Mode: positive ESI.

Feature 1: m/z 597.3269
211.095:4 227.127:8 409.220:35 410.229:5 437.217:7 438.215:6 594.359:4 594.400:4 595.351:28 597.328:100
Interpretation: Ion formula probably C29H50NaO11+. tR 5.7 min.
Fragment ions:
437.217 = C21H34NaO8+
597.328 = C29H50NaO11+ precursor

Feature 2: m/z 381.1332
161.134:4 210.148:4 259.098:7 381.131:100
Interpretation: [M+Na]+ of C20H22O6, probably Triethylene glycol dibenzoate, O=C(OCCOCCOCCOC(=O)c1ccccc1)c1ccccc1. This scan alone may not settle the call. tR 5.8 min.
Candidates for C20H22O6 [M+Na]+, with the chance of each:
Triethylene glycol dibenzoate, O=C(OCCOCCOCCOC(=O)c1ccccc1)c1ccccc1, p=0.84
something else, p=0.16
Fragment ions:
161.134 = C12H17+
381.131 = C20H22NaO6+ precursor

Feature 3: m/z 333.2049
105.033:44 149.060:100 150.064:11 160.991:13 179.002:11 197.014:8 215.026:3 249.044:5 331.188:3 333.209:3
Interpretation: Ion C20H29O4+, likely [M+H]+ of C20H28O4; structure open. This scan alone may not settle the call. tR 6.0 min.
Fragment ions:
105.033 = C7H5O+
149.060 = C9H9O2+
333.209 = C20H29O4+ precursor

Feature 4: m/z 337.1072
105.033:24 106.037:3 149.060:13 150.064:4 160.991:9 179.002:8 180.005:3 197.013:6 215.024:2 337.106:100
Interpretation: [M+Na]+ of C18H18O5, probably Diethylene glycol dibenzoate, O=C(OCCOCCOC(=O)c1ccccc1)c1ccccc1. tR 6.0 min.
Candidates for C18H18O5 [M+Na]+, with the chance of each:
Diethylene glycol dibenzoate, O=C(OCCOCCOC(=O)c1ccccc1)c1ccccc1, p=0.87
something else, p=0.13
Fragment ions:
105.033 = C7H5O+ benzoyl
149.060 = C9H9O2+ (*CCOC(=O)c1ccccc1)
337.106 = C18H18NaO5+ precursor

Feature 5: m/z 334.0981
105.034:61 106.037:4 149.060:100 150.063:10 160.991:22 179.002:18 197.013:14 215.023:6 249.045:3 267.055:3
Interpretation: No annotation. tR 6.0 min.

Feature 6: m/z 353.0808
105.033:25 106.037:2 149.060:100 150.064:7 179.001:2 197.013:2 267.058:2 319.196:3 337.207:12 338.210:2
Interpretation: [M+K]+ of C18H18O5, probably Diethylene glycol dibenzoate, O=C(OCCOCCOC(=O)c1ccccc1)c1ccccc1. tR 6.0 min.
Candidates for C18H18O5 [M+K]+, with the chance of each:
Diethylene glycol dibenzoate, O=C(OCCOCCOC(=O)c1ccccc1)c1ccccc1, p=0.84
something else, p=0.16
Fragment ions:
105.033 = C7H5O+ benzoyl
149.060 = C9H9O2+ (*CCOC(=O)c1ccccc1)

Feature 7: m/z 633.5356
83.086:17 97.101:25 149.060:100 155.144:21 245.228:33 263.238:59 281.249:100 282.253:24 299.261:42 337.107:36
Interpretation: Ion formula probably C36H73O8+. This scan alone may not settle the call. tR 6.1 min.
Fragment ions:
83.086 = C6H11+
97.101 = C7H13+
149.060 = C9H9O2+
155.144 = C10H19O+
245.228 = C18H29+
263.238 = C18H31O+
281.249 = C18H33O2+
299.261 = C18H35O3+

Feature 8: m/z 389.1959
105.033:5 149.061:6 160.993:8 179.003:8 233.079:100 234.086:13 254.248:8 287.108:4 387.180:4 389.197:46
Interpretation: Ion formula probably C20H30NaO6+. This scan alone may not settle the call. tR 6.1 min.
Fragment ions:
105.033 = C7H5O+
149.061 = C9H9O2+
389.197 = C20H30NaO6+ precursor

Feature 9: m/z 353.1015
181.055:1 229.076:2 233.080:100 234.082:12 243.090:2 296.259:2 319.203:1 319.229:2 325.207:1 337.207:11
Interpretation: Ion C18H18NaO6+, likely [M+Na]+ of C18H18O6; structure open. This scan alone may not settle the call. tR 6.2 min.
Candidates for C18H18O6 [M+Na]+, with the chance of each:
O=C(OCCOCCOC(=O)c1ccccc1O)c1ccccc1 (in silico), p=0.18
something else, p=0.82

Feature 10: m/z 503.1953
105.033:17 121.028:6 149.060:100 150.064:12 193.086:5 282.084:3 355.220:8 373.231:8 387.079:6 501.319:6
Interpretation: Ion C26H31O10+, likely [M+H]+ of C26H30O10; structure open. This scan alone may not settle the call. tR 6.2 min.
Candidates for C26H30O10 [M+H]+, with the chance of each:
O=C(CCC(=O)OCCOCCOC(=O)c1ccccc1)OCCOCCOC(=O)c1ccccc1 (in silico), p=0.20
something else, p=0.80
Fragment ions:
105.033 = C7H5O+
121.028 = C7H5O2+
149.060 = C9H9O2+
193.086 = C11H13O3+

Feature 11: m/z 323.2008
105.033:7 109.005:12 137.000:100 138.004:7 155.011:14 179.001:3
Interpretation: Ion C15H32O5P+, likely [M+H]+ of C15H31O5P; structure open. tR 6.4 min.
Candidates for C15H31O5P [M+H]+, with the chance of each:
butyl 3-dibutoxyphosphorylpropanoate, CCCCOC(=O)CCP(=O)(OCCCC)OCCCC, p=0.49
something else, p=0.51
Fragment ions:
105.033 = C7H5O+
109.005 = C2H6O3P+
137.000 = C3H6O4P+

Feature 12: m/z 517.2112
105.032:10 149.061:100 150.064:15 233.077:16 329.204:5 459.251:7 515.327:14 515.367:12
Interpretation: Ion formula probably C27H33O10+. This scan alone may not settle the call. tR 6.4 min.
Candidates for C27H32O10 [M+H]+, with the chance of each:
O=C(CCCC(=O)OCCOCCOC(=O)c1ccccc1)OCCOCCOC(=O)c1ccccc1 (in silico), p=0.12
CC(C)(C(=O)OCCOCCOC(=O)c1ccccc1)C(=O)OCCOCCOC(=O)c1ccccc1 (in silico), p=0.03
something else, p=0.85
Fragment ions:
105.032 = C7H5O+
149.061 = C9H9O2+

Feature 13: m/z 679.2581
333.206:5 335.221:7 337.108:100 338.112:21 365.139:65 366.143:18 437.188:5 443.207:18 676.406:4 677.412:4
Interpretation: Formula candidates: C33H43O15+ (score 0.21, explains 87%). tR 6.6 min.

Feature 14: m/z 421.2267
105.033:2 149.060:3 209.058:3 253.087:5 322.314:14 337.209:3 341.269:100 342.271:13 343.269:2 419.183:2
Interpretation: [M+Na]+ of C18H38O7S; probably 2-[2-(2-dodecoxyethoxy)ethoxy]ethyl hydrogen sulfate, CCCCCCCCCCCCOCCOCCOCCOS(=O)(=O)O or a near isomer. tR 6.6 min.
Candidates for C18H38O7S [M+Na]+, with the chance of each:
2-[2-(2-dodecoxyethoxy)ethoxy]ethyl hydrogen sulfate, CCCCCCCCCCCCOCCOCCOCCOS(=O)(=O)O, p=0.71
something else, p=0.29
Fragment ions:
341.269 = C18H38NaO4+ loss of SO3

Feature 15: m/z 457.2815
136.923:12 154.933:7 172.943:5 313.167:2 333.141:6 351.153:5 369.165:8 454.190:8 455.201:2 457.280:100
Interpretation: Ion formula probably C22H42NaO8+. This scan alone may not settle the call. tR 6.6 min.

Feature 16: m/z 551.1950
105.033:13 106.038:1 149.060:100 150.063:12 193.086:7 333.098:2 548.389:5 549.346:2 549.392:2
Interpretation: Ion C30H31O10+, likely [M+H]+ of C30H30O10; structure open. This scan alone may not settle the call. tR 6.7 min.
Candidates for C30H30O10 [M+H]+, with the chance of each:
O=C(OCCOCCOC(=O)c1ccccc1C(=O)OCCOCCOC(=O)c1ccccc1)c1ccccc1 (in silico), p=0.14
something else, p=0.86
Fragment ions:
105.033 = C7H5O+
149.060 = C9H9O2+
193.086 = C11H13O3+

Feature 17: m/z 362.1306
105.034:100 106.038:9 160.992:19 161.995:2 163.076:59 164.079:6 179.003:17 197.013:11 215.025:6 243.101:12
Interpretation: No confident match or formula. tR 6.7 min.

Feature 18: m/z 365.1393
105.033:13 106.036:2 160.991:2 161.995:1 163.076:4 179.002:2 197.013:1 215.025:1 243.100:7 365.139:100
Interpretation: Tentatively Di(propylene glycol) dibenzoate, CC(COCC(C)OC(=O)c1ccccc1)OC(=O)c1ccccc1 (C20H22O5, [M+Na]+). Class: Benzene and substituted derivatives. tR 6.7 min.
Candidates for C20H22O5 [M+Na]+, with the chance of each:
Di(propylene glycol) dibenzoate, CC(COCC(C)OC(=O)c1ccccc1)OC(=O)c1ccccc1, p=0.54
2-(2-benzoyloxypropoxy)propyl benzoate, CC(COC(=O)c1ccccc1)OCC(C)OC(=O)c1ccccc1, p=0.16
2-(1-benzoyloxypropan-2-yloxy)propyl benzoate, CC(COC(=O)c1ccccc1)OC(C)COC(=O)c1ccccc1, p=0.07
something else, p=0.23
Fragment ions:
105.033 = C7H5O+
163.076 = C10H11O2+
365.139 = C20H22NaO5+ precursor

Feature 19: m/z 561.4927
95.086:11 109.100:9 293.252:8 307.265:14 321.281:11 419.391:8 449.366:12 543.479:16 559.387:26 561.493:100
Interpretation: Ion formula probably C36H65O4+. Class: Fatty Acyls. tR 6.8 min.
Fragment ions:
95.086 = C7H11+
109.100 = C8H13+
307.265 = C20H35O2+
321.281 = C21H37O2+
419.391 = C28H51O2+
449.366 = C28H49O4+
543.479 = C36H63O3+ loss of H2O
561.493 = C36H65O4+ precursor

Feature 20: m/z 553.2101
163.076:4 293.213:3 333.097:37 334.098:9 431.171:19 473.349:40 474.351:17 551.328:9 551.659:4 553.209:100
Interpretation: Ion formula probably C28H34NaO10+. This scan alone may not settle the call. tR 6.8 min.

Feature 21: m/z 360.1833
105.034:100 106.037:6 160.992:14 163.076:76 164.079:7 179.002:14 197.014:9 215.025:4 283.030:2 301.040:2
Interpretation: [M+NH4]+ of C20H22O5; probably Di(propylene glycol) dibenzoate, CC(COCC(C)OC(=O)c1ccccc1)OC(=O)c1ccccc1 or a near isomer. This scan alone may not settle the call. tR 6.8 min.
Candidates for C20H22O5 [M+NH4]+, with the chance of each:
Di(propylene glycol) dibenzoate, CC(COCC(C)OC(=O)c1ccccc1)OC(=O)c1ccccc1, p=0.38
2-(2-benzoyloxypropoxy)propyl benzoate, CC(COC(=O)c1ccccc1)OCC(C)OC(=O)c1ccccc1, p=0.14
2-(1-benzoyloxypropan-2-yloxy)propyl benzoate, CC(COC(=O)c1ccccc1)OC(C)COC(=O)c1ccccc1, p=0.04
3-(3-benzoyloxypropoxy)propyl benzoate, O=C(OCCCOCCCOC(=O)c1ccccc1)c1ccccc1, p=0.03
something else, p=0.41
Fragment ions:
105.034 = C7H5O+
163.076 = C10H11O2+

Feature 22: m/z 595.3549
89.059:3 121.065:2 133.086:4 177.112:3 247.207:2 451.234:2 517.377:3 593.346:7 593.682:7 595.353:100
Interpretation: Low-mass fragments fit 89.059 C4H9O2+. Commonly read as 89.059 (polyethylene glycol unit), though other structures fit. tR 6.8 min.

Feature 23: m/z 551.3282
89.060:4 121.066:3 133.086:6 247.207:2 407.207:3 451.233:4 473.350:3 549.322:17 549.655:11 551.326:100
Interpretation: Low-mass fragments fit 89.060 C4H9O2+. Commonly read as 89.060 (polyethylene glycol unit), though other structures fit. tR 6.9 min.

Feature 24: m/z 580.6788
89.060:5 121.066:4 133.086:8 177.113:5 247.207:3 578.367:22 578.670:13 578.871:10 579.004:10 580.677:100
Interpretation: Low-mass fragments fit 89.060 C4H9O2+. Commonly read as 89.060 (polyethylene glycol unit), though other structures fit. tR 6.9 min.

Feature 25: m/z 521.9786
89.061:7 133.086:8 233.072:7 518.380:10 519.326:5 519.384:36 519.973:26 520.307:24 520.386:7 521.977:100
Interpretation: Low-mass fragments fit 89.061 C4H9O2+. Commonly read as 89.061 (polyethylene glycol unit), though other structures fit. tR 6.9 min.

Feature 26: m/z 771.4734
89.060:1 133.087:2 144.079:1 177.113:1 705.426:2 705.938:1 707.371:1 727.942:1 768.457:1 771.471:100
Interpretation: Low-mass fragments fit 89.060 C4H9O2+. Commonly read as 89.060 (polyethylene glycol unit), though other structures fit. tR 6.9 min.

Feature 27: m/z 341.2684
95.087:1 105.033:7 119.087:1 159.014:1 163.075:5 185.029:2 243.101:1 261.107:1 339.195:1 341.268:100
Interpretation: Formula candidates: C20H37O4+ (score 0.54, explains 58%). Top candidate: [M+H]+ of C20H36O4. Under C20H37O4+: fragments: 163.075 C10H11O2+, 119.087 C9H11+, 105.033 C7H5O+, 95.087 C7H11+. tR 7.1 min.

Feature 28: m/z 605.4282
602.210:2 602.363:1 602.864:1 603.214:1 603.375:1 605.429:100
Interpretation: Ion formula probably C32H61O10+. This ion alone may not settle the call. tR 7.1 min.

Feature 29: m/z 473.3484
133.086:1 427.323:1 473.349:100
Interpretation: Ion formula probably C24H50NaO7+. This scan alone may not settle the call. tR 7.1 min.
Candidates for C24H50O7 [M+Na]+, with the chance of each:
Hexaethylene glycol monododecyl ether, CCCCCCCCCCCCOCCOCCOCCOCCOCCOCCO, p=0.34
something else, p=0.66

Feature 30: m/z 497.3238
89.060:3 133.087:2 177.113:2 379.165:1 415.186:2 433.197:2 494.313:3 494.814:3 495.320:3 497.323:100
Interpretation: Low-mass fragments fit 89.060 C4H9O2+. Commonly read as 89.060 (polyethylene glycol unit), though other structures fit. tR 7.1 min.

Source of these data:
Organism or sample type: Homo sapiens
MS platform: maXis
Sample metadata: method: C18 RP-UHPLC, positive, Bruker maXis Impact; material: rectal swab; clinical group: pregnant; treatment: after probiotic supplement
Project: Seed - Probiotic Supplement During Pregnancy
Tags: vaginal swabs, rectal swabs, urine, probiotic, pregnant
